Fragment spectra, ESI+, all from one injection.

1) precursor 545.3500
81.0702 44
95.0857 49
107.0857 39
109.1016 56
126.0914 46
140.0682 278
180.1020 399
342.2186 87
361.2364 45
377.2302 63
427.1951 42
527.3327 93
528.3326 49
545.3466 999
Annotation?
By mass alone: 109.1016 C8H13+, 107.0857 C8H11+, 95.0857 C7H11+, 81.0702 C6H9+. It comes off at 3.7 min.

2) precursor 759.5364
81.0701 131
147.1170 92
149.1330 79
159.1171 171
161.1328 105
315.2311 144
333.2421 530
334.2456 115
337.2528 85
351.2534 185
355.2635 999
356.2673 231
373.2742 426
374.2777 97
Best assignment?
By mass alone: 161.1328 C12H17+, 159.1171 C12H15+, 149.1330 C11H17+, 147.1170 C11H15+, 81.0701 C6H9+. It comes off at 3.7 min.

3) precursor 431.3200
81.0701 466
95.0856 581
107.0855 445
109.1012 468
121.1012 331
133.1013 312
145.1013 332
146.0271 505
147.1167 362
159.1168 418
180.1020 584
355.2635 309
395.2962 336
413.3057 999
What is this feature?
By mass alone: 159.1168 C12H15+, 147.1167 C11H15+, 145.1013 C11H13+, 133.1013 C10H13+, 121.1012 C9H13+, 109.1012 C8H13+, 107.0855 C8H11+, 95.0856 C7H11+, 81.0701 C6H9+. It comes off at 3.7 min.

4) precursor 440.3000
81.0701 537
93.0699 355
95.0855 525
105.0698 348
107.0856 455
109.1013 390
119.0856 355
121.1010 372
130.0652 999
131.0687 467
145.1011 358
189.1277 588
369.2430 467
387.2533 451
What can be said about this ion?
Best ion formula, uncertain: C24H42NO6+. It comes off at 3.7 min.
Peak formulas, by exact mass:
387.2533 C24H35O4+ loss of 2 H2O + NH3
369.2430 C24H33O3+ loss of H9NO3
189.1277 C13H17O+
145.1011 C11H13+
121.1010 C9H13+
119.0856 C9H11+
109.1013 C8H13+
107.0856 C8H11+
105.0698 C8H9+
95.0855 C7H11+
93.0699 C7H9+
81.0701 C6H9+

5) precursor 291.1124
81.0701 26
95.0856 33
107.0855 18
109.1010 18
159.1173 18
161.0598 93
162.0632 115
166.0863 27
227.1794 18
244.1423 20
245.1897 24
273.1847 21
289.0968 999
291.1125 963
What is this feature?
Ranked ion formulas (unconfirmed): C18H15N2O2+, score 0.44. It comes off at 3.8 min.

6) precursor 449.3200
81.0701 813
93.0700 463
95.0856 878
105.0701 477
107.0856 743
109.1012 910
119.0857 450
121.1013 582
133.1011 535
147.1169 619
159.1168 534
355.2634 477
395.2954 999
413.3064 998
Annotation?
By mass alone: 159.1168 C12H15+, 147.1169 C11H15+, 133.1011 C10H13+, 121.1013 C9H13+, 119.0857 C9H11+, 109.1012 C8H13+, 107.0856 C8H11+, 105.0701 C8H9+, 95.0856 C7H11+, 93.0700 C7H9+, 81.0701 C6H9+. It comes off at 3.8 min.

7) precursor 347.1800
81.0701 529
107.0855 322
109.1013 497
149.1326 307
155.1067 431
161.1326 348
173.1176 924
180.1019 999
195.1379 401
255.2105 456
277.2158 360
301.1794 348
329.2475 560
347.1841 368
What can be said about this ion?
By mass alone: 161.1326 C12H17+, 149.1326 C11H17+, 109.1013 C8H13+, 107.0855 C8H11+, 81.0701 C6H9+. It comes off at 3.8 min.

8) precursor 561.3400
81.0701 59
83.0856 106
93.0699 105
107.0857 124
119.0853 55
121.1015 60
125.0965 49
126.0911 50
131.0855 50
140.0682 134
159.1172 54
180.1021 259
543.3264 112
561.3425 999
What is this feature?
Best ion formula, uncertain: C32H49O8+. It comes off at 3.8 min.
Peak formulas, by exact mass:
561.3425 precursor
159.1172 C12H15+
131.0855 C10H11+
125.0965 C8H13O+
121.1015 C9H13+
119.0853 C9H11+
107.0857 C8H11+
93.0699 C7H9+
83.0856 C6H11+
81.0701 C6H9+

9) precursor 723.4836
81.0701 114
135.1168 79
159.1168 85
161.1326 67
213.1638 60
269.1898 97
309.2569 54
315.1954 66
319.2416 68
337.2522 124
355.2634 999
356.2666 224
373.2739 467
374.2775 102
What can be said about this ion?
Best ion formula, uncertain: C42H68NaO8+. This ion alone may not settle the call. It comes off at 3.8 min.
Peak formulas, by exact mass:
373.2739 C24H37O3+
355.2634 C24H35O2+
315.1954 C20H27O3+
269.1898 C19H25O+
213.1638 C16H21+
161.1326 C12H17+
159.1168 C12H15+
135.1168 C10H15+
81.0701 C6H9+

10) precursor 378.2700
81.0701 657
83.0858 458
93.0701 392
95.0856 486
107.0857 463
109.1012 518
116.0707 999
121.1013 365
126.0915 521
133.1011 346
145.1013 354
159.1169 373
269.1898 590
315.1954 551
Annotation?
By mass alone: 159.1169 C12H15+, 145.1013 C11H13+, 133.1011 C10H13+, 121.1013 C9H13+, 116.0707 C5H10NO2+, 109.1012 C8H13+, 107.0857 C8H11+, 95.0856 C7H11+, 93.0701 C7H9+, 83.0858 C6H11+, 81.0701 C6H9+. It comes off at 3.8 min.

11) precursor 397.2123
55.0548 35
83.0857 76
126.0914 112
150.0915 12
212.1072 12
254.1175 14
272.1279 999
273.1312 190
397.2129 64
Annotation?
Best ion formula, uncertain: C23H29N2O4+. It comes off at 3.8 min.
Peak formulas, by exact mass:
397.2129 precursor
272.1279 C16H18NO3+
126.0914 C7H12NO+
83.0857 C6H11+

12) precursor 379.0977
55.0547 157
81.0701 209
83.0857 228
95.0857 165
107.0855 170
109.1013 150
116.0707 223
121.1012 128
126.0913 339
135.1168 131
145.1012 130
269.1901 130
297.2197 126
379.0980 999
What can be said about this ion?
Likely formula C17H24O5S ([M+K]+, ion C17H24KO5S+). This ion alone may not settle the call. It comes off at 3.8 min.
Peak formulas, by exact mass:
379.0980 precursor
145.1012 C11H13+
135.1168 C10H15+
121.1012 C9H13+
109.1013 C8H13+
107.0855 C8H11+
95.0857 C7H11+
83.0857 C6H11+
81.0701 C6H9+
55.0547 C4H7+

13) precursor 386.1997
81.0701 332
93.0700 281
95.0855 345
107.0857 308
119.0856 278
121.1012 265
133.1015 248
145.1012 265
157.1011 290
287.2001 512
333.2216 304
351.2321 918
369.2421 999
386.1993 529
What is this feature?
By mass alone: 157.1011 C12H13+, 145.1012 C11H13+, 133.1015 C10H13+, 121.1012 C9H13+, 119.0856 C9H11+, 107.0857 C8H11+, 95.0855 C7H11+, 93.0700 C7H9+, 81.0701 C6H9+. It comes off at 3.8 min.

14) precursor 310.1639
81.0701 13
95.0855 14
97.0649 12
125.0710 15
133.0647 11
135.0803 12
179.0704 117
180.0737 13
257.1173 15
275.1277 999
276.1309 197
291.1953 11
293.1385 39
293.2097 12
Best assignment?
Best ion formula, uncertain: C16H24NO5+. It comes off at 3.8 min.
Peak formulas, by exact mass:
275.1277 C16H19O4+ loss of H2O + NH3
179.0704 C10H11O3+

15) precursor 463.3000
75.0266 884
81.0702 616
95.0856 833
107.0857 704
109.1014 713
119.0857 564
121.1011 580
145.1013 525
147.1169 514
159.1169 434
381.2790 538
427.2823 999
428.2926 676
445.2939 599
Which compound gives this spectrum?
By mass alone: 159.1169 C12H15+, 147.1169 C11H15+, 145.1013 C11H13+, 121.1011 C9H13+, 119.0857 C9H11+, 109.1014 C8H13+, 107.0857 C8H11+, 95.0856 C7H11+, 81.0702 C6H9+. It comes off at 3.8 min.

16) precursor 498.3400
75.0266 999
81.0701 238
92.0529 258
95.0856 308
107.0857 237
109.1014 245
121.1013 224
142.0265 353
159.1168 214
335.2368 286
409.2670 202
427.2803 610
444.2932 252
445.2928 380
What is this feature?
Best ion formula, uncertain: C27H48NO7+. This ion alone may not settle the call. It comes off at 3.8 min.
Peak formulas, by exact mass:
445.2928 C27H41O5+ loss of 2 H2O + NH3
444.2932 C23H42NO7+ loss of C4H6
335.2368 C24H31O+
159.1168 C12H15+
142.0265 C6H6O4+•
121.1013 C9H13+
109.1014 C8H13+
107.0857 C8H11+
95.0856 C7H11+
81.0701 C6H9+

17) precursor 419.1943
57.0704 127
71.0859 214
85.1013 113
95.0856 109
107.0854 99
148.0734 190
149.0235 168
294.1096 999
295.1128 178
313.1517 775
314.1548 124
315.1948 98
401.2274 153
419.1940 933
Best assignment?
By mass alone: 107.0854 C8H11+, 95.0856 C7H11+, 85.1013 C6H13+, 71.0859 C5H11+, 57.0704 C4H9+. It comes off at 3.8 min.

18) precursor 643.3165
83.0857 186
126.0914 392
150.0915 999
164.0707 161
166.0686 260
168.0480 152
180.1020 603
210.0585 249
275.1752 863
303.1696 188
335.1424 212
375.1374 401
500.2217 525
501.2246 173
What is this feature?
Likely formula C33H46N4O7S ([M+H]+, ion C33H47N4O7S+). It comes off at 3.9 min.
Peak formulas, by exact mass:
500.2217 C26H34N3O5S+
375.1374 C19H23N2O4S+
303.1696 C17H23N2O3+
275.1752 C16H23N2O2+
210.0585 C10H12NO2S+
180.1020 C10H14NO2+
168.0480 C8H10NOS+
166.0686 C9H12NS+
164.0707 C9H10NO2+
150.0915 C9H12NO+
126.0914 C7H12NO+
83.0857 C6H11+

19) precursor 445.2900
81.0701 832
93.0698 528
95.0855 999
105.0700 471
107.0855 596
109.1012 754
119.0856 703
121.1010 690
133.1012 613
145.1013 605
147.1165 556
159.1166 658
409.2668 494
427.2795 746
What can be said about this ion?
Precursor loses H2O to 427.2795. Ranked ion formulas (unconfirmed): C22H41N2O7+, score 0.67. If right, neutral C22H40N2O7, [M+H]+. Under C22H41N2O7+: fragment formulas: 427.2795 C22H39N2O6+, 159.1166 C12H15+, 147.1165 C11H15+, 145.1013 C11H13+, 133.1012 C10H13+, 121.1010 C9H13+, 119.0856 C9H11+, 109.1012 C8H13+, 107.0855 C8H11+, 105.0700 C8H9+, 95.0855 C7H11+, 93.0698 C7H9+, 81.0701 C6H9+. It comes off at 3.9 min.

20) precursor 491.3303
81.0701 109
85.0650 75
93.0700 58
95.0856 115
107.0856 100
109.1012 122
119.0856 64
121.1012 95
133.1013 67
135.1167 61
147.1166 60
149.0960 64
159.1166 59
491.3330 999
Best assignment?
By mass alone: 159.1166 C12H15+, 147.1166 C11H15+, 135.1167 C10H15+, 133.1013 C10H13+, 121.1012 C9H13+, 119.0856 C9H11+, 109.1012 C8H13+, 107.0856 C8H11+, 95.0856 C7H11+, 93.0700 C7H9+, 81.0701 C6H9+. Ranked ion formulas (unconfirmed): C36H43O+, score 0.35. It comes off at 3.9 min.

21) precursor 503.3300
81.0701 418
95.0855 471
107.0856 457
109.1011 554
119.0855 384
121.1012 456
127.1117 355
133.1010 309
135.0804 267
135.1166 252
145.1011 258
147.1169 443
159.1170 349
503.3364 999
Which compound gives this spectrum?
By mass alone: 159.1170 C12H15+, 147.1169 C11H15+, 145.1011 C11H13+, 135.1166 C10H15+, 133.1010 C10H13+, 121.1012 C9H13+, 119.0855 C9H11+, 109.1011 C8H13+, 107.0856 C8H11+, 95.0855 C7H11+, 81.0701 C6H9+. Ranked ion formulas (unconfirmed): C29H47N2O3S+, score 0.20; C37H43O+, score 0.14. It comes off at 3.9 min.

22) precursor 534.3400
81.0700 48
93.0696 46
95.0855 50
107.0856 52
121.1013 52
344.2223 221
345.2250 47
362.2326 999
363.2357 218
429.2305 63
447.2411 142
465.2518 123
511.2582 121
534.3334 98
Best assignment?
By mass alone: 121.1013 C9H13+, 107.0856 C8H11+, 95.0855 C7H11+. It comes off at 3.9 min.

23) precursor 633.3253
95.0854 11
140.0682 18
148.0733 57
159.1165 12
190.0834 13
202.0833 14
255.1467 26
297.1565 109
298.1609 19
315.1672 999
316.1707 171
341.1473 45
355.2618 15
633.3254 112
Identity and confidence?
Best ion formula, uncertain: C33H46N4NaO7+. This ion alone may not settle the call. It comes off at 3.9 min.
Peak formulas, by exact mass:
633.3254 precursor
148.0733 C7H11NNaO+

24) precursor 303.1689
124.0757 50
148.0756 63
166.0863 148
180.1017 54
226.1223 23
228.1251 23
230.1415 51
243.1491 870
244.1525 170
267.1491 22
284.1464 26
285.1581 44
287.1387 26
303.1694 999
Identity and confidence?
Tentatively CCC1=C(C)C(=O)NC1=Cc1[nH]c(C)c(CCC(=O)O)c1C or a related isomer (C17H22N2O3, [M+H]+). Class: Tetrapyrroles and derivatives. It comes off at 3.9 min.
Peak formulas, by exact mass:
303.1694 precursor
285.1581 C17H21N2O2+ loss of H2O
243.1491 C15H19N2O+ loss of C2H4O2
180.1017 C10H14NO2+
166.0863 C9H12NO2+
148.0756 C9H10NO+
124.0757 C7H10NO+
Chance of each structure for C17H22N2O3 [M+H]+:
CCC1=C(C)C(=O)NC1=Cc1[nH]c(C)c(CCC(=O)O)c1C 29%
CCC1=C(CC)C(=Cc2[nH]cc(CCC(=O)O)c2C)NC1=O 5%
CCC1=C(C)C(=O)NC1=Cc1cc(C)c(CCCC(=O)O)[nH]1 4%
something else 62%

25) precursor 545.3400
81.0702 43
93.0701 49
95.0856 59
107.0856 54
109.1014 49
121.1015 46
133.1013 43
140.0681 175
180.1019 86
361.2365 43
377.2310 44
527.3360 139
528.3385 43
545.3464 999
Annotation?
By mass alone: 133.1013 C10H13+, 121.1015 C9H13+, 109.1014 C8H13+, 107.0856 C8H11+, 95.0856 C7H11+, 93.0701 C7H9+, 81.0702 C6H9+. It comes off at 3.9 min.

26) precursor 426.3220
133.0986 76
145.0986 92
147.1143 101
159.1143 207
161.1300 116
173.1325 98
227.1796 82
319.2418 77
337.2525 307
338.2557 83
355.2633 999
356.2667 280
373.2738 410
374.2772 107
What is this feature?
Likely formula C24H40O5 ([M+NH4]+, ion C24H44NO5+). Class: Steroids and steroid derivatives. This scan alone may not settle the call. It comes off at 3.9 min.
Peak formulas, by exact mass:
373.2738 C24H37O3+ loss of 2 H2O + NH3
355.2633 C24H35O2+ loss of H9NO3
337.2525 C24H33O+ loss of H11NO4
227.1796 C17H23+
173.1325 C13H17+
Chance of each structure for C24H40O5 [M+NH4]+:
Muricholic acid, CC(CCC(=O)O)C1CCC2C3C(O)C(O)C4CC(O)CCC4(C)C3CCC12C 18%
3alpha,11beta,12beta-Trihydroxy-5beta-cholan-24-oic Acid, CC(CCC(=O)O)C1CCC2C3CCC4CC(O)CCC4(C)C3C(O)C(O)C12C 9%
3beta,5alpha,6beta-Trihydroxycholan-24-oic Acid, CC(CCC(=O)O)C1CCC2C3CC(O)C4(O)CC(O)CCC4(C)C3CCC12C 7%
CC(CCC(=O)O)C1CCC2C3C(O)CC4CC(O)CCC4(C)C3C(O)CC12C 7%
6a,12a-Dihydroxylithocholic acid, CC(CCC(=O)O)C1CCC2C3CC(O)C4CC(O)CCC4(C)C3CC(O)C12C 6%
something else 53%

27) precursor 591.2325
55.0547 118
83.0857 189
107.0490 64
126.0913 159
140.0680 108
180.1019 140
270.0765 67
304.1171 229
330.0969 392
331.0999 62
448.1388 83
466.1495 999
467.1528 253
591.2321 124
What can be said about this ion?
By mass alone: 83.0857 C6H11+, 55.0547 C4H7+. It comes off at 3.9 min.

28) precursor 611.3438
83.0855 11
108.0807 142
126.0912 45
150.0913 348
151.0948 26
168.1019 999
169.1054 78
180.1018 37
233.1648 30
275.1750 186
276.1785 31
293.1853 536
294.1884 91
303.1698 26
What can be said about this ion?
Best ion formula, uncertain: C33H47N4O7+. Class: Tetrapyrroles and derivatives. It comes off at 3.9 min.
Peak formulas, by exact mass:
293.1853 C16H25N2O3+
275.1750 C16H23N2O2+
168.1019 C9H14NO2+
150.0913 C9H12NO+
126.0912 C7H12NO+
108.0807 C7H10N+

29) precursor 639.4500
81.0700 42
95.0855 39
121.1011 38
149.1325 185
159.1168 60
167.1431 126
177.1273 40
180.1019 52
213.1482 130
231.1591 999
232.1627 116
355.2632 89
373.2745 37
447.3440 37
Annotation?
By mass alone: 159.1168 C12H15+, 149.1325 C11H17+. It comes off at 3.9 min.

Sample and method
Organism: Rattus norvegicus
Mass spectrometer: Q Exactive
Preparation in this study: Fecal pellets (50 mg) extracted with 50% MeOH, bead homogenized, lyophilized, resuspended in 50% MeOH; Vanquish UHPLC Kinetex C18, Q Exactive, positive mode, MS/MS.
Material: feces
Data set: ONR RatStudy
